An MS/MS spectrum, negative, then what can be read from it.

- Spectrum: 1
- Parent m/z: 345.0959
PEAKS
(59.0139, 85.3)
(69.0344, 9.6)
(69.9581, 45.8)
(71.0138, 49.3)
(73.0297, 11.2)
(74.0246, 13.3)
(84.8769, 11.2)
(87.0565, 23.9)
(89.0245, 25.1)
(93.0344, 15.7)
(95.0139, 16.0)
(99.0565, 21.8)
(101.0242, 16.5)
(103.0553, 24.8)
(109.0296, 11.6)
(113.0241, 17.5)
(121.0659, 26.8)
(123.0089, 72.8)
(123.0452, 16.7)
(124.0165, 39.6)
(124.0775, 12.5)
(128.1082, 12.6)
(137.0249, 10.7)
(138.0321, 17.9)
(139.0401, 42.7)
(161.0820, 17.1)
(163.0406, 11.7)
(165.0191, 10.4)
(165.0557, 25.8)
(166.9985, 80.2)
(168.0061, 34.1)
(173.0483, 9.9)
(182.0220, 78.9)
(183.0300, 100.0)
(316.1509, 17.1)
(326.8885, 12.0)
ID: Small ions: 165.0191 C8H5O4-, 161.0820 C7H13O4-, 139.0401 C7H7O3-, 128.1082 C7H14NO-, 123.0452 C7H7O2-, 121.0659 C8H9O-, 113.0241 C5H5O3-, 109.0296 C6H5O2-, 103.0553 C8H7-, 101.0242 C4H5O3-, 99.0565 C4H7N2O-, 95.0139 C5H3O2-, 93.0344 C6H5O-, 89.0245 C3H5O3-, 87.0565 C3H7N2O-, 74.0246 C2H4NO2-, 73.0297 C3H5O2-, 71.0138 C3H3O2-, 69.0344 C4H5O-, 59.0139 C2H3O2-. Commonly read as 113.0241 (hexuronic acid or hexose fragment), 93.0344 (phenolate), 89.0245 (lactate), though other structures fit. No formula scored well. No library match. Collision energy 27.5.

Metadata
Source given for the study: Amorpha fruticosa
MS platform: Q Exactive
Study: Reference metabolome of Amorpha fruticosa, several tissues, redundant spectra removed
